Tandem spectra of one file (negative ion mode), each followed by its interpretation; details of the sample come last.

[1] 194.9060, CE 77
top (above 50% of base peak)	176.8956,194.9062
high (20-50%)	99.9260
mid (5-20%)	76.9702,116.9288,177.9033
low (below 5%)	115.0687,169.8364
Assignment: Reads as inorganic or metal-containing ion. RT 12.3 min.

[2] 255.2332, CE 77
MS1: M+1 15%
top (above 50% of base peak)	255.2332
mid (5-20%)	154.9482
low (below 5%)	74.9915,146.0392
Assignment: Ion formula C16H31O2-; adduct and structure open. RT 12.3 min.

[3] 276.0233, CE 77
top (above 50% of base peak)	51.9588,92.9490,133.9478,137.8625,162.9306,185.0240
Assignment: Reads as inorganic or metal-containing ion. RT 12.3 min.

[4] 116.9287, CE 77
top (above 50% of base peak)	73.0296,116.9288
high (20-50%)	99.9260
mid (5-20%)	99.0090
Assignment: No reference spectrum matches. No formula scored well. The spectrum may be mixed. RT 12.3 min.

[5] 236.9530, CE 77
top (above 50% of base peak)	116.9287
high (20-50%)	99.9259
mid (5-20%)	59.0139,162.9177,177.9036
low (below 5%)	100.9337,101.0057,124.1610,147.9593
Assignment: Reads as inorganic or metal-containing ion. This scan alone may not settle the call. RT 12.3 min.

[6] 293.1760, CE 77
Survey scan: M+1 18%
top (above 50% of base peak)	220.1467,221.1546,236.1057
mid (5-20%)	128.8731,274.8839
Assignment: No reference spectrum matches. Candidate ion formulas, none certain: C17H25O4- 0.88. RT 12.3 min.

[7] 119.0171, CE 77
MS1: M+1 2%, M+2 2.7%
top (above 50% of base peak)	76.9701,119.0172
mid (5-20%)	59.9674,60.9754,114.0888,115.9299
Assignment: Ion formula probably C4H7O2S-. RT 12.3 min.
Peaks: 60.9754 CHOS- (loss of C3H6O); 76.9701 CHO2S- (loss of C3H6); 119.0172 C4H7O2S- (precursor)

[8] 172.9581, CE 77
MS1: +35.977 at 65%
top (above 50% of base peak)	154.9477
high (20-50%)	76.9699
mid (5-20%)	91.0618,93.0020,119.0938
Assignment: Ion formula probably C2H5O5S2-. This scan alone may not settle the call. RT 12.3 min.
Peaks: 76.9699 CHO2S- (loss of CH4O3S); 93.0020 C2H5O2S- (loss of SO3); 154.9477 C2H3O4S2- (loss of H2O)

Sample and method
Organism or sample type: Escherichia coli
Mass spectrometer: Thermo Orbitrap Exploris 240
Preparation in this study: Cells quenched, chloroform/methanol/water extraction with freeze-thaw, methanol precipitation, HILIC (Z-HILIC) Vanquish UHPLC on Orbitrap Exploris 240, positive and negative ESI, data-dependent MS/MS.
Sample: strain: clinical isolate; treatment: untreated growth control; material: bacterial cell pellet; time: 2 h
Title: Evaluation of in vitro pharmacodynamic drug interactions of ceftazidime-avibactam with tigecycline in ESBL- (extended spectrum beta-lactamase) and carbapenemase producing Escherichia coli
